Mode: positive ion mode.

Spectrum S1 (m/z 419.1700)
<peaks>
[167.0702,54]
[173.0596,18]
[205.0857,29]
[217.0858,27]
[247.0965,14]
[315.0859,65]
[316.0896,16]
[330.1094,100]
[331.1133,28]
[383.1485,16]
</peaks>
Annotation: Likely syringaresinol, COc1cc(C2OCC3C(c4cc(OC)c(O)c(OC)c4)OCC23)cc(OC)c1O or a close isomer (C22H26O8, [M+H]+). Eluted at 3.3 min.
Chance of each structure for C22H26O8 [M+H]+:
syringaresinol, COc1cc(C2OCC3C(c4cc(OC)c(O)c(OC)c4)OCC23)cc(OC)c1O, p=0.33
not listed, p=0.67
Peaks:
167.0702 C9H11O3+
173.0596 C11H9O2+
205.0857 C12H13O3+
217.0858 C13H13O3+
247.0965 C14H15O4+
315.0859 C17H15O6+
330.1094 C18H18O6+•
383.1485 C22H23O6+ (2 H2O lost)

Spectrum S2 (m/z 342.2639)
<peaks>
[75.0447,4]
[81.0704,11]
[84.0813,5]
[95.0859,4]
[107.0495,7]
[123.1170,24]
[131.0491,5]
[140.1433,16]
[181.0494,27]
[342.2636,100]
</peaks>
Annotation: Tentative composition C19H36NO4+. Eluted at 3.3 min.
Peaks:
75.0447 C3H7O2+
81.0704 C6H9+
84.0813 C5H10N+
95.0859 C7H11+
107.0495 C7H7O+
123.1170 C9H15+
131.0491 C9H7O+
140.1433 C9H18N+
342.2636 precursor

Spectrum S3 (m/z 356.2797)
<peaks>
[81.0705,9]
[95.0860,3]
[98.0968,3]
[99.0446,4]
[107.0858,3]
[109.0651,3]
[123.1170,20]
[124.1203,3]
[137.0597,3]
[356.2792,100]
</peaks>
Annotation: Tentative composition C20H38NO4+. Eluted at 3.3 min.
Peaks:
81.0705 C6H9+
95.0860 C7H11+
98.0968 C6H12N+
99.0446 C5H7O2+
107.0858 C8H11+
109.0651 C7H9O+
123.1170 C9H15+
137.0597 C8H9O2+
356.2792 precursor

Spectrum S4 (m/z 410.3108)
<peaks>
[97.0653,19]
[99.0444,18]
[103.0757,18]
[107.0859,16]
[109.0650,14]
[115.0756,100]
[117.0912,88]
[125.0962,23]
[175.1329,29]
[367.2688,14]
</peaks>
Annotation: Tentative composition C20H44NO7+. This ion alone may not settle the call. Eluted at 3.3 min.
Peaks:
97.0653 C6H9O+
99.0444 C5H7O2+
103.0757 C5H11O2+
107.0859 C8H11+
109.0650 C7H9O+
115.0756 C6H11O2+
117.0912 C6H13O2+
175.1329 C9H19O3+
367.2688 C18H39O7+ (C2H5N lost)

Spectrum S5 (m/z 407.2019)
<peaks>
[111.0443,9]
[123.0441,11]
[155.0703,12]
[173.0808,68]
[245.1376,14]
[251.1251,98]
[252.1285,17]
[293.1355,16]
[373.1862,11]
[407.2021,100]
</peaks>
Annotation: Tentative composition C20H32NaO7+. This scan alone may not settle the call. Eluted at 3.3 min.
Peaks:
111.0443 C6H7O2+
123.0441 C7H7O2+
155.0703 C8H11O3+
173.0808 C8H13O4+
245.1376 C12H21O5+
251.1251 C12H20NaO4+
293.1355 C14H22NaO5+
407.2021 precursor

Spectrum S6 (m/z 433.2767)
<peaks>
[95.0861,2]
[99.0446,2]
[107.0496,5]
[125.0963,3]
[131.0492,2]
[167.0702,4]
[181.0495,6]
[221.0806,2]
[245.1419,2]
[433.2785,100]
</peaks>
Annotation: Ion formula C20H42NaO8+; adduct and structure open. This ion alone may not settle the call. Eluted at 3.3 min.

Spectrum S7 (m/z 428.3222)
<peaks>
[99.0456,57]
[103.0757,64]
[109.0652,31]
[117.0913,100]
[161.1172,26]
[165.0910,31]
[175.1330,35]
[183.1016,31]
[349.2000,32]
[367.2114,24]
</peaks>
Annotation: Tentative composition C20H46NO8+. Eluted at 3.3 min.
Peaks:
103.0757 C5H11O2+
109.0652 C7H9O+
117.0913 C6H13O2+
161.1172 C8H17O3+
165.0910 C10H13O2+
175.1330 C9H19O3+
183.1016 C10H15O3+

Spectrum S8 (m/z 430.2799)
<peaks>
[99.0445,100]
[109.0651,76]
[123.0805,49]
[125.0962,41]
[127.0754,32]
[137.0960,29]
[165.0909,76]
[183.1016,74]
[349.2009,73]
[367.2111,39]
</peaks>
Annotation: Ion formula C22H40NO7+; adduct and structure open. This scan alone may not settle the call. Eluted at 3.4 min.
Peaks:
99.0445 C5H7O2+
109.0651 C7H9O+
127.0754 C7H11O2+
137.0960 C9H13O+
165.0909 C10H13O2+
183.1016 C10H15O3+
349.2009 C20H29O5+ (C2H11NO2 lost)
367.2111 C20H31O6+ (C2H9NO lost)

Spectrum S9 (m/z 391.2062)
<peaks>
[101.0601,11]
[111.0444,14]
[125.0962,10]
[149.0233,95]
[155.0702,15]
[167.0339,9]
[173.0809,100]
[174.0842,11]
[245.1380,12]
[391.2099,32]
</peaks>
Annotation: Tentative composition C20H32NaO6+. Eluted at 3.4 min.
Peaks:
101.0601 C5H9O2+
111.0444 C6H7O2+
149.0233 C8H5O3+
155.0702 C8H11O3+
167.0339 C8H7O4+
173.0809 C8H13O4+
245.1380 C12H21O5+
391.2099 precursor

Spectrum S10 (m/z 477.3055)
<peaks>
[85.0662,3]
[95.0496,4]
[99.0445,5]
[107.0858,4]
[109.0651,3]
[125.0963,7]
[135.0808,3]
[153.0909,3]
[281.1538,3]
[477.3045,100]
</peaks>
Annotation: Ion formula C22H46NaO9+; adduct and structure open. This ion alone may not settle the call. Eluted at 3.4 min.

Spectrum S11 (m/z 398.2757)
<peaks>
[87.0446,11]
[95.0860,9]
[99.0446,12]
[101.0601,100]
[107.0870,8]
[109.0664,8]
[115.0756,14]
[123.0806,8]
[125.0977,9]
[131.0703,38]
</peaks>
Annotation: C18H40NO8+; most likely C18H36O8 as [M+NH4]+. No structure assigned. This scan alone may not settle the call. Eluted at 3.4 min.
Peaks:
87.0446 C4H7O2+
95.0860 C7H11+
99.0446 C5H7O2+
101.0601 C5H9O2+
115.0756 C6H11O2+
131.0703 C6H11O3+

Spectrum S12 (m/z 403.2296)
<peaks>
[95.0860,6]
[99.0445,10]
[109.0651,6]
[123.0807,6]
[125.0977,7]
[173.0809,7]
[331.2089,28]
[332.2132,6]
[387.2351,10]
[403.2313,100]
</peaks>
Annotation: C18H36NaO8+; most likely C18H36O8 as [M+Na]+. No structure assigned. This scan alone may not settle the call. Eluted at 3.4 min.
Chance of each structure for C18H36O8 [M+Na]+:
CCC(C)COCCOCCOCCOCCOCCOCCC(=O)O, p=0.27
CCCCCOCCOCCOCCOCCOCCOCCC(=O)O, p=0.24
not listed, p=0.49
Peaks:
95.0860 C7H11+
99.0445 C5H7O2+
109.0651 C7H9O+
173.0809 C8H13O4+
331.2089 C15H32NaO6+ (C3H4O2 lost)
403.2313 precursor

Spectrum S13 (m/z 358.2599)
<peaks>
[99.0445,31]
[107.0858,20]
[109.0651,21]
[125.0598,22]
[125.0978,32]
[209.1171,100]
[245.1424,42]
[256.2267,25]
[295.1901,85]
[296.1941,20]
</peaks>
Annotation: Tentative composition C19H36NO5+. This scan alone may not settle the call. Eluted at 3.4 min.
Peaks:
99.0445 C5H7O2+
107.0858 C8H11+
109.0651 C7H9O+
125.0598 C7H9O2+
256.2267 C15H30NO2+
295.1901 C17H27O4+ (C2H9NO lost)

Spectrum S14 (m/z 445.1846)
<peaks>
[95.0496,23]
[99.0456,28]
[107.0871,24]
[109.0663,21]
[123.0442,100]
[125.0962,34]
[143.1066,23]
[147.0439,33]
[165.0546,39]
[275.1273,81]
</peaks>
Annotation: Fragments with one fitting formula: 143.1066 C8H15O2+, 123.0442 C7H7O2+, 95.0496 C6H7O+. Eluted at 3.4 min.

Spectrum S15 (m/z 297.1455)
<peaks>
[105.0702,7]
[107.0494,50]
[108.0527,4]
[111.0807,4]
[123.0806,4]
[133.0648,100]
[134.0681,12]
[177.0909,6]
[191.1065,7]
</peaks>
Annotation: Tentative composition C17H22NaO3+. This ion alone may not settle the call. Eluted at 3.4 min.
Peaks:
105.0702 C8H9+
107.0494 C7H7O+
133.0648 C9H9O+
177.0909 C11H13O2+
191.1065 C12H15O2+

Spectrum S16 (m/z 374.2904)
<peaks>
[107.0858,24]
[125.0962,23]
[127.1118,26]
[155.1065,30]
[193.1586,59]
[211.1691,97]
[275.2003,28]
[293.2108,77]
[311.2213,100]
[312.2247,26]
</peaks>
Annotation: Tentative composition C20H40NO5+. This scan alone may not settle the call. Eluted at 3.4 min.
Peaks:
107.0858 C8H11+
127.1118 C8H15O+
155.1065 C9H15O2+
193.1586 C13H21O+
211.1691 C13H23O2+
275.2003 C18H27O2+ (C2H13NO3 lost)
293.2108 C18H29O3+ (C2H11NO2 lost)
311.2213 C18H31O4+ (C2H9NO lost)

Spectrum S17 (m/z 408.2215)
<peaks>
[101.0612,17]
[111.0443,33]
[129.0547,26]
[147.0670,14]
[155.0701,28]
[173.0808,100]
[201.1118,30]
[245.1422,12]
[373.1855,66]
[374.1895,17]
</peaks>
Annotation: Mass differences fit H2O + NH3 to 373.1855. Fragments with one fitting formula: 129.0547 C6H9O3+, 111.0443 C6H7O2+. Formula candidates: C18H34NO9+, score 0.24. Eluted at 3.4 min.

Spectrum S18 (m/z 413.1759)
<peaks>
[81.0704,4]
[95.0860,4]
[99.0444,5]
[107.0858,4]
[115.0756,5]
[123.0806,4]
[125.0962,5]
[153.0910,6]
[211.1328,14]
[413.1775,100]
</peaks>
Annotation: Fragments with one fitting formula: 115.0756 C6H11O2+, 107.0858 C8H11+, 99.0444 C5H7O2+, 95.0860 C7H11+, 81.0704 C6H9+. Formula candidates: C15H29N2O11+, score 0.35. Eluted at 3.4 min.

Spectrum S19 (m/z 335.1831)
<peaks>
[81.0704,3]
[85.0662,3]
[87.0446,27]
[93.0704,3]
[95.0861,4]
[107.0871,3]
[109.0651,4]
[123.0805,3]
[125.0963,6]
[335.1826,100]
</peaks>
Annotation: C17H28NaO5+; most likely C17H28O5 as [M+Na]+. No structure assigned. This scan alone may not settle the call. Eluted at 3.4 min.
Peaks:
81.0704 C6H9+
87.0446 C4H7O2+
93.0704 C7H9+
95.0861 C7H11+
109.0651 C7H9O+
335.1826 precursor

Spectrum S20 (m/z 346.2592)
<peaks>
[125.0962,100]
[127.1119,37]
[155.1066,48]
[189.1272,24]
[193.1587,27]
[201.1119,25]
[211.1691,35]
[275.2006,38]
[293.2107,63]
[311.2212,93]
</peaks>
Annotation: C18H36NO5+; most likely C18H32O5 as [M+NH4]+. No structure assigned. Eluted at 3.5 min.
Peaks:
127.1119 C8H15O+
155.1066 C9H15O2+
189.1272 C13H17O+
201.1119 C10H17O4+
211.1691 C13H23O2+
275.2006 C18H27O2+ (H9NO3 lost)
293.2107 C18H29O3+ (2 H2O + NH3 lost)
311.2212 C18H31O4+ (H2O + NH3 lost)

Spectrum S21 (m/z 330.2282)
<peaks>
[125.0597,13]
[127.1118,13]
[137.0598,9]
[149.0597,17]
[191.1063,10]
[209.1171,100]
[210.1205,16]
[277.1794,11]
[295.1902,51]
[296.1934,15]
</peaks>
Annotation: C17H32NO5+; most likely C17H28O5 as [M+NH4]+. No structure assigned. Some main peaks are unassigned, so the spectrum may be mixed. Eluted at 3.5 min.

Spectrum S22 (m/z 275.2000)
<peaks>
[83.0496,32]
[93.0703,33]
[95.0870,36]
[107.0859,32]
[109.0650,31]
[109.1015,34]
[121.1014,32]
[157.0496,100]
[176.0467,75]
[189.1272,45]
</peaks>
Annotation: Ion formula C18H27O2+; adduct and structure open. Eluted at 3.5 min.

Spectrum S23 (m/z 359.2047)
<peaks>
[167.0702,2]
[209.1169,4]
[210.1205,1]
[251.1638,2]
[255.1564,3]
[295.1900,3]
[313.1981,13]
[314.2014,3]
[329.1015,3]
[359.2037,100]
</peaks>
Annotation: Mass differences fit CH2O2 + H2O to 295.1900. Eluted at 3.5 min.

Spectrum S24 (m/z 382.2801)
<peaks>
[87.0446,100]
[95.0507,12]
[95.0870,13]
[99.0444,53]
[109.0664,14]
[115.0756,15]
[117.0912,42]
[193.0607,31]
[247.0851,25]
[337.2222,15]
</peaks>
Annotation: C18H40NO7+; most likely C18H36O7 as [M+NH4]+. No structure assigned. This scan alone may not settle the call. Eluted at 3.5 min.
Peaks:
87.0446 C4H7O2+
99.0444 C5H7O2+
115.0756 C6H11O2+
117.0912 C6H13O2+
337.2222 C16H33O7+ (C2H7N lost)

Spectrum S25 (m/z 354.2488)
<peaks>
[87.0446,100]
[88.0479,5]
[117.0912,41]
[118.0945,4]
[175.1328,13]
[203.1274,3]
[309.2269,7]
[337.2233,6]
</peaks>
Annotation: Formula candidates: C16H36NO7+, score 0.85. The first would be C16H32O7 as [M+NH4]+. Under C16H36NO7+: fragments: 337.2233 C16H33O7+, 309.2269 C15H33O6+, 175.1328 C9H19O3+, 117.0912 C6H13O2+, 87.0446 C4H7O2+. Eluted at 3.5 min.

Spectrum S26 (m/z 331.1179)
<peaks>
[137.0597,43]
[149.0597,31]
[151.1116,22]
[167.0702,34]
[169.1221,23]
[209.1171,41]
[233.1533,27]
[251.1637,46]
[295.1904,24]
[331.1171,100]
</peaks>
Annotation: Ion formula C18H19O6+; adduct and structure open. This scan alone may not settle the call. Eluted at 3.5 min.
Peaks:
137.0597 C8H9O2+
149.0597 C9H9O2+
151.1116 C10H15O+
167.0702 C9H11O3+
331.1171 precursor

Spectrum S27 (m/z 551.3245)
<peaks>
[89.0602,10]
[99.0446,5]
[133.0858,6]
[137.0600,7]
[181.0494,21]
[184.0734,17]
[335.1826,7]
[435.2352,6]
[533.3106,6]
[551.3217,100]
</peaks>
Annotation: Fragments with one fitting formula: 133.0858 C6H13O3+, 99.0446 C5H7O2+, 89.0602 C4H9O2+. Commonly read as 133.0858 (polyethylene glycol unit), 89.0602 (polyethylene glycol unit), though other structures fit. Eluted at 3.5 min.

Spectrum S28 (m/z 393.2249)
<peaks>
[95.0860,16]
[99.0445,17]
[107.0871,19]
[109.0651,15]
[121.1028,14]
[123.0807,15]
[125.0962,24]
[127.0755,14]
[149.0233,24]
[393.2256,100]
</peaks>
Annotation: Tentative composition C22H33O6+. This scan alone may not settle the call. Eluted at 3.5 min.
Peaks:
95.0860 C7H11+
99.0445 C5H7O2+
109.0651 C7H9O+
127.0755 C7H11O2+
149.0233 C8H5O3+
393.2256 precursor

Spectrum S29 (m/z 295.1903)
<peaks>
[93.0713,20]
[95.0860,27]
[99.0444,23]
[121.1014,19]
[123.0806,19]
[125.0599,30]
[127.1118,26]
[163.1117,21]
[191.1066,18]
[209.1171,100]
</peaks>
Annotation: C17H27O4+; most likely C17H26O4 as [M+H]+. No structure assigned. Eluted at 3.5 min.
Peaks:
95.0860 C7H11+
99.0444 C5H7O2+
121.1014 C9H13+
125.0599 C7H9O2+
127.1118 C8H15O+
163.1117 C11H15O+
191.1066 C12H15O2+
209.1171 C12H17O3+ (C5H10O lost)

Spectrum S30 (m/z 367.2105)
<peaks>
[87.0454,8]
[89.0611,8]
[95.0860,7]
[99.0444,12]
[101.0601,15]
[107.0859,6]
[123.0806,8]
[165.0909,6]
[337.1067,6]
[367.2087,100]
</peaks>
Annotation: Fragments with one fitting formula: 107.0859 C8H11+, 101.0601 C5H9O2+, 99.0444 C5H7O2+, 95.0860 C7H11+. Eluted at 3.5 min.

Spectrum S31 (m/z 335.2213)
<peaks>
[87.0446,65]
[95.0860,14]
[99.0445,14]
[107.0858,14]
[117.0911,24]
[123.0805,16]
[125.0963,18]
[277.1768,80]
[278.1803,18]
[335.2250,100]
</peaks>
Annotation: Fragments with one fitting formula: 117.0911 C6H13O2+, 107.0858 C8H11+, 99.0445 C5H7O2+, 95.0860 C7H11+, 87.0446 C4H7O2+. Eluted at 3.5 min.

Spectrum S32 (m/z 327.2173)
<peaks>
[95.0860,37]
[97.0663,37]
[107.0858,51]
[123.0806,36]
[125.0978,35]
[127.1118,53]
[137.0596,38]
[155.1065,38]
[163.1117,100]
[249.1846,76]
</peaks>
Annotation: C18H31O5+; most likely C18H30O5 as [M+H]+. No structure assigned. Eluted at 3.5 min.
Peaks:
95.0860 C7H11+
107.0858 C8H11+
127.1118 C8H15O+
137.0596 C8H9O2+
155.1065 C9H15O2+
163.1117 C11H15O+
249.1846 C16H25O2+ (C2H6O3 lost)

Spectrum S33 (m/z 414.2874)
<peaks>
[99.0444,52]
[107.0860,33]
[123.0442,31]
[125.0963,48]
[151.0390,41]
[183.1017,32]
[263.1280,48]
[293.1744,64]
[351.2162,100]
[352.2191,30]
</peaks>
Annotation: Fragments with one fitting formula: 123.0442 C7H7O2+, 107.0860 C8H11+, 99.0444 C5H7O2+. Eluted at 3.5 min.

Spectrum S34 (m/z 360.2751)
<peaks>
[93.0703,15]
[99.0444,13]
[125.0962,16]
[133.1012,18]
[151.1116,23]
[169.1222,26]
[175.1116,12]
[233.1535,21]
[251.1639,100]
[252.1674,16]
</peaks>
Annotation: Tentative composition C19H38NO5+. The call may need more than this one scan. Eluted at 3.6 min.
Peaks:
93.0703 C7H9+
99.0444 C5H7O2+
133.1012 C10H13+
151.1116 C10H15O+
169.1222 C10H17O2+
175.1116 C12H15O+

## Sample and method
Listed for the study as a whole: Homo sapiens, environmental samples
Instrument: Orbitrap (Q-Exactive)
Preparation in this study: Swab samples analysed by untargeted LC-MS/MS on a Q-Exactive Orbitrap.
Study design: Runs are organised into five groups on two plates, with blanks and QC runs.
Material: swab
